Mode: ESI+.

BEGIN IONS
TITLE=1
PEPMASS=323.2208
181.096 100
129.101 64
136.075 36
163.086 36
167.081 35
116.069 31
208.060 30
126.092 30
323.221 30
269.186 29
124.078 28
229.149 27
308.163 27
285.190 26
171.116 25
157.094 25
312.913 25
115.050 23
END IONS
Mass differences fit 3 H2O to 269.186. By mass alone: 116.069 C5H10NO2+. RT 2.5 min.

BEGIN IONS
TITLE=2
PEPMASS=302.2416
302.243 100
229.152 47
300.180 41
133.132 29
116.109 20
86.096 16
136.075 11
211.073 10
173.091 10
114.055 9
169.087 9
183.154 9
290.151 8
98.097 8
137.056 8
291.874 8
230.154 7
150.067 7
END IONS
By mass alone: 133.132 C6H17N2O+, 114.055 C5H8NO2+, 98.097 C6H12N+, 86.096 C5H12N+. Possible markers: 86.096 (leucine or isoleucine immonium). RT 1.9 min.

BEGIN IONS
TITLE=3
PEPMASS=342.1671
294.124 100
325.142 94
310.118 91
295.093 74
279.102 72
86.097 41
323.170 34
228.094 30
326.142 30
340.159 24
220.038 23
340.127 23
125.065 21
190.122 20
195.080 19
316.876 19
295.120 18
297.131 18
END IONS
Best ion formula, uncertain: C20H24NO4+. RT 3.3 min.

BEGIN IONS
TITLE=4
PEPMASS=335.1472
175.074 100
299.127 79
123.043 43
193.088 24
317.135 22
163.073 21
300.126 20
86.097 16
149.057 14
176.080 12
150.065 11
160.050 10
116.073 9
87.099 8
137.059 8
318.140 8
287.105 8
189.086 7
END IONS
Mass differences fit H2O to 317.135, 2 H2O to 299.127. By mass alone: 86.097 C5H12N+. Possible markers: 86.097 (leucine or isoleucine immonium). RT 2.4 min.

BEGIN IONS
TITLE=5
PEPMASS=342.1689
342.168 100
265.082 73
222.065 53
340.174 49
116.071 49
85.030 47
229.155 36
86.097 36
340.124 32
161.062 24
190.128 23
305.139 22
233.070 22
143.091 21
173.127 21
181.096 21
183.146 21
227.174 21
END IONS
Best ion formula, uncertain: C20H24NO4+. RT 2.5 min.

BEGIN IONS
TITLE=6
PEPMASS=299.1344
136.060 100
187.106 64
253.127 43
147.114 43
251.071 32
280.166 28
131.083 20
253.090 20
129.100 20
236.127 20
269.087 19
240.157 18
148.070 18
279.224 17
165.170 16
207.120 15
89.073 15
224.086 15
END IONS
Mass differences fit CH2O2 to 253.127, C2H6O to 253.090. RT 1.8 min.

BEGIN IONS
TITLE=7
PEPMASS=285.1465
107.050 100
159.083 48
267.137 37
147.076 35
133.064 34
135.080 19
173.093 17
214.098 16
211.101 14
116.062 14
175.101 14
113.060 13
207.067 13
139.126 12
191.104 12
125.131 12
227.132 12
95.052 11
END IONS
Best ion formula, uncertain: C18H21O3+. (p = 0.86). RT 3.7 min.
Structure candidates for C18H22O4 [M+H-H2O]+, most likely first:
  Enterodiol, OCC(Cc1cccc(O)c1)C(CO)Cc1cccc(O)c1, p=26%
  something else, p=74%
Assigned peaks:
  267.137 = C18H19O2+ (H2O lost)
  191.104 = C12H15O2+ (C6H6O lost)
  173.093 = C12H13O+
  135.080 = C9H11O+
  133.064 = C9H9O+
  113.060 = C6H9O2+
  107.050 = C7H7O+

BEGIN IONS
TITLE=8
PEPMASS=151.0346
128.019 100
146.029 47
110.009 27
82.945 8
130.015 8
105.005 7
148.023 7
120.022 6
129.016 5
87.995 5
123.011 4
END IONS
Reads as magnesium adduct ion (MgC5H7N2O2+). (p = 0.56). RT 0.3 min.

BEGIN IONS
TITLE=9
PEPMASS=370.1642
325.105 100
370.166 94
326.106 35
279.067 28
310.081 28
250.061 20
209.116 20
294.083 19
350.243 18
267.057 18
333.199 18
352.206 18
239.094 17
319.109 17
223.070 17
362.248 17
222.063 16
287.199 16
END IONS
Best ion formula, uncertain: C21H24NO5+. Much of the strong signal is not assigned to this ion. RT 3.3 min.

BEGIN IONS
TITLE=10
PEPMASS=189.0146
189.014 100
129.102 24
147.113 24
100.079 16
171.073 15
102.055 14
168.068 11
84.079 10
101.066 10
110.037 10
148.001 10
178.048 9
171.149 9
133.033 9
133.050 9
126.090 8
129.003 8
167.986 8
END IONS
No confident match or formula. RT 0.3 min.

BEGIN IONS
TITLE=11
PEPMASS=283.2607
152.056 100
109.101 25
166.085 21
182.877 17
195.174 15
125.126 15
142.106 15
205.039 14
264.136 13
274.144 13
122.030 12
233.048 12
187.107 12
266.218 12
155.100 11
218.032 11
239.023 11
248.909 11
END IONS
Best ion formula, uncertain: C18H35O2+. A better scan would help confirm this. Much of the strong signal is not assigned to this ion. RT 1.0 min.

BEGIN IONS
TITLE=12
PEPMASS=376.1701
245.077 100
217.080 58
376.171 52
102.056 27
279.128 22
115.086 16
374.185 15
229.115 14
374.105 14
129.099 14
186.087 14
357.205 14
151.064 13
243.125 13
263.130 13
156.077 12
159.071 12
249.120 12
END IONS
By mass alone: 115.086 C5H11N2O+. RT 1.9 min.

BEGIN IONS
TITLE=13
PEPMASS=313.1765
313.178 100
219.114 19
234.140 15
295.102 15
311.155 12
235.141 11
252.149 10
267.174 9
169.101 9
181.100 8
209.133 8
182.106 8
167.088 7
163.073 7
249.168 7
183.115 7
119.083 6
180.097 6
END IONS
Best ion formula, uncertain: C20H25O3+. A better scan would help confirm this. RT 3.3 min.

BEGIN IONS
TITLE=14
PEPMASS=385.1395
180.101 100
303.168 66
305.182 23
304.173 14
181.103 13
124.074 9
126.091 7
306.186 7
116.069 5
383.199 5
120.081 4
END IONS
Mass differences fit SO3 to 305.182. By mass alone: 116.069 C5H10NO2+. RT 3.2 min.

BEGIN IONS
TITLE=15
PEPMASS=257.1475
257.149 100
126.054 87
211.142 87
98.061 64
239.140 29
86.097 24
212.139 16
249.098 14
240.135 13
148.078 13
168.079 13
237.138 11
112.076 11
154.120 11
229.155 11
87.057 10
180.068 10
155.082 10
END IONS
Likely formula C12H20N2O4 ([M+H]+, ion C12H21N2O4+). Likely class: Carboxylic acids and derivatives. (p = 0.79). RT 2.5 min.
Structure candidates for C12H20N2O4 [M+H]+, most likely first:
  CCC(C)C(NC(=O)C1CCCN1C=O)C(=O)O (in silico), p=9%
  CCC(C)C(NC(=O)CN1CCCC1=O)C(=O)O, p=7%
  CCC(C)C(NC(=O)C1CCC(=O)N1C)C(=O)O, p=5%
  CC(C)CC(NC(=O)C1CCCN1C=O)C(=O)O (in silico), p=3%
  something else, p=76%
Assigned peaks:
  257.149 = C12H21N2O4+ (precursor)
  229.155 = C11H21N2O3+ (CO lost)
  211.142 = C11H19N2O2+ (CH2O2 lost)
  168.079 = C12H10N+ (H11NO4 lost)
  155.082 = C7H11N2O2+
  154.120 = C9H16NO+
  126.054 = C6H8NO2+
  112.076 = C6H10NO+
  98.061 = C5H8NO+
  86.097 = C5H12N+

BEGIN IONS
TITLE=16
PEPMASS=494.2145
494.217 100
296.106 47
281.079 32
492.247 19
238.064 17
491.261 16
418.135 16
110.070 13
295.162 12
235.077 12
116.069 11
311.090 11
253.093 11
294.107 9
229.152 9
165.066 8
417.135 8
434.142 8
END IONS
By mass alone: 116.069 C5H10NO2+. RT 2.8 min.

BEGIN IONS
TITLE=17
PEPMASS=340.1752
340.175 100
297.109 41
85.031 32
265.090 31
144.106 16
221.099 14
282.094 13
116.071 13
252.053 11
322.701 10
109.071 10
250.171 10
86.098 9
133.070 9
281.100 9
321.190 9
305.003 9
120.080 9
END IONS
Mass differences fit C3H9N to 281.100. By mass alone: 116.071 C5H10NO2+. RT 2.4 min.

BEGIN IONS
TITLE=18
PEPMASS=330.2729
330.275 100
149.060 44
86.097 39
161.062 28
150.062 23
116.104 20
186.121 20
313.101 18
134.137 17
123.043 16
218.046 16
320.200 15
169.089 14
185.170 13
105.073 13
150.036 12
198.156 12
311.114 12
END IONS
By mass alone: 86.097 C5H12N+. Possible markers: 86.097 (leucine or isoleucine immonium). RT 2.9 min.

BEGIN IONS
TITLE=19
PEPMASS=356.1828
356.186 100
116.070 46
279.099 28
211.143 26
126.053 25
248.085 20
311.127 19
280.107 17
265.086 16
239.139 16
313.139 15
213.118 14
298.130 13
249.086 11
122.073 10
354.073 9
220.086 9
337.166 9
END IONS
By mass alone: 116.070 C5H10NO2+. RT 2.9 min.

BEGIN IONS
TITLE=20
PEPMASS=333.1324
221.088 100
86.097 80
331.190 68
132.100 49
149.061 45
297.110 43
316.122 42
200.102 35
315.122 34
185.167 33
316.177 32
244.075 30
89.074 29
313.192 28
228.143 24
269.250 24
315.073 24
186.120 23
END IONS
Mass differences fit H2O to 315.122, 2 H2O to 297.110. By mass alone: 86.097 C5H12N+. Possible markers: 86.097 (leucine or isoleucine immonium). RT 1.8 min.

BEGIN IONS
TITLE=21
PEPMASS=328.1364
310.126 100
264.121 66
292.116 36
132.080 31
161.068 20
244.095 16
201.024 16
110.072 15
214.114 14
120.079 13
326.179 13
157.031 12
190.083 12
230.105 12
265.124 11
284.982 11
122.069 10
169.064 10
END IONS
Likely formula C15H21NO7 ([M+H]+, ion C15H22NO7+). A better scan would help confirm this. (p = 0.72). RT 1.5 min.
Assigned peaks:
  310.126 = C15H20NO6+ (H2O lost)
  292.116 = C15H18NO5+ (2 H2O lost)
  264.121 = C14H18NO4+ (CH2O2 + H2O lost)
  244.095 = C14H14NO3+ (CH8O4 lost)
  169.064 = C12H9O+
  132.080 = C9H10N+
  120.079 = C8H10N+

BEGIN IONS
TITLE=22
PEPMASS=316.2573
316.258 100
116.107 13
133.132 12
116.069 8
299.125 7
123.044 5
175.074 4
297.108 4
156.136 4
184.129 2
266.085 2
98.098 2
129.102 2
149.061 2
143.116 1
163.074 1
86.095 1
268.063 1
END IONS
By mass alone: 133.132 C6H17N2O+, 116.069 C5H10NO2+, 86.095 C5H12N+. RT 2.4 min.

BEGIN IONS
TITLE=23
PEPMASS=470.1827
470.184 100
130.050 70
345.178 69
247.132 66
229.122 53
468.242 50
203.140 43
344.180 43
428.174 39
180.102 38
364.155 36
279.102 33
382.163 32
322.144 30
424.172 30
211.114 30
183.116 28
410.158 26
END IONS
Mass differences fit CH2O2 to 424.172, C2H4O2 to 410.158. Candidate ion formulas, none certain: C22H32NO8S+ (score 0.35, explains 94%). RT 3.8 min.

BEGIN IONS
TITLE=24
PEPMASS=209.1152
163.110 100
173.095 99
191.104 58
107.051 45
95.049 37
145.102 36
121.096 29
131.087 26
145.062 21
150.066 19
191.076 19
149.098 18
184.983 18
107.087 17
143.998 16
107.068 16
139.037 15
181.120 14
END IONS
Best ion formula, uncertain: C12H17O3+. (p = 0.88). RT 3.3 min.
Assigned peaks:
  191.104 = C12H15O2+ (H2O lost)
  181.120 = C11H17O2+ (CO lost)
  173.095 = C12H13O+ (2 H2O lost)
  163.110 = C11H15O+ (CH2O2 lost)
  145.102 = C11H13+ (CH2O2 + H2O lost)
  139.037 = C7H7O3+ (C5H10 lost)
  107.087 = C8H11+
  107.068 = C4H11O3+
  95.049 = C6H7O+

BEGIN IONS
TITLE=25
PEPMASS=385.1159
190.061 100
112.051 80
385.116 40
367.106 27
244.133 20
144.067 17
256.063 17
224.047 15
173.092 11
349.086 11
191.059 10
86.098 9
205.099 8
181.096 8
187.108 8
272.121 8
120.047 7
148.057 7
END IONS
Mass differences fit H2O to 367.106. RT 1.8 min.

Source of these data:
Organism: Mus musculus
Instrument: maXis
Sample metadata: antibiotics: none; strain: C57Bl/6; health: FVB, NASH driven HCC; time: 5 months; extract: ethanol-water (9:1); method: reverse phase C18, ESI positive, maXis Impact HD; treatment: high-fat diet; material: feces
Dataset: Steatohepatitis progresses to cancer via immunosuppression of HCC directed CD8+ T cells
